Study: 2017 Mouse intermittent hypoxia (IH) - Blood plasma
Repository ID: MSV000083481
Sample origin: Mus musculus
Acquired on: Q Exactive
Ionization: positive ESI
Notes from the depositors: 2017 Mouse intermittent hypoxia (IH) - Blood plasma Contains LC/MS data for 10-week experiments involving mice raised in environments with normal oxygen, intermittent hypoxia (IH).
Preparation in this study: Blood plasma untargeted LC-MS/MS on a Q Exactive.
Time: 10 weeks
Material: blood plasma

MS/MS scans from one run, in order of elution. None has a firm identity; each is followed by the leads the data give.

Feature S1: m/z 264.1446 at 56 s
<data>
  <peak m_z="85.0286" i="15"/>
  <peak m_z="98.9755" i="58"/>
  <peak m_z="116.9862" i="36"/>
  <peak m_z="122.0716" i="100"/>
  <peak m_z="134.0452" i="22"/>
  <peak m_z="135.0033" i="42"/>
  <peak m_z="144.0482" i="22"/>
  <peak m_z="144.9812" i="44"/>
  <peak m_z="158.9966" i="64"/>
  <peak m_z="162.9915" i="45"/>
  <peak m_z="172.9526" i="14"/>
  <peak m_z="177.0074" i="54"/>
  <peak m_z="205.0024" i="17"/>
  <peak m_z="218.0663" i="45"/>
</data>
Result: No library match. No formula scored well. Small ions: 85.0286 C4H5O2+.

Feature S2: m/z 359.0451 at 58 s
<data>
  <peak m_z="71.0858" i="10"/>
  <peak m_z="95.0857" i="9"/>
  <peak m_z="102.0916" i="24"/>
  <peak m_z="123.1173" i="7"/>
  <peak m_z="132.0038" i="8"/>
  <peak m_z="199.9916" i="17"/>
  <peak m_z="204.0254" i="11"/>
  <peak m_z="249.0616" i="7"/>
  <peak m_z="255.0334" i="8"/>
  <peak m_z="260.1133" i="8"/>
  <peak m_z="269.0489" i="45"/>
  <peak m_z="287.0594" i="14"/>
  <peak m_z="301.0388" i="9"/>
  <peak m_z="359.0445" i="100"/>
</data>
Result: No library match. No formula scored well. Small ions: 123.1173 C9H15+, 95.0857 C7H11+, 71.0858 C5H11+.

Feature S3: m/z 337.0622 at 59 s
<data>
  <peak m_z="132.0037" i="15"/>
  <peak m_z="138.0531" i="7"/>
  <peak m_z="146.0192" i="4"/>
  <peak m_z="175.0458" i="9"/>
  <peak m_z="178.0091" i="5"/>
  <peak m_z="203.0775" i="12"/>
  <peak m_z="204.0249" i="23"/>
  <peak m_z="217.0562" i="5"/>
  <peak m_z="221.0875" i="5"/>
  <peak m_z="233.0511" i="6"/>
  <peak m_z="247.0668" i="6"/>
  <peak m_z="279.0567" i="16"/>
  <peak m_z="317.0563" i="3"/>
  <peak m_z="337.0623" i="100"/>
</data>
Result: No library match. No formula scored well. Neutral losses: HF to 317.0563.
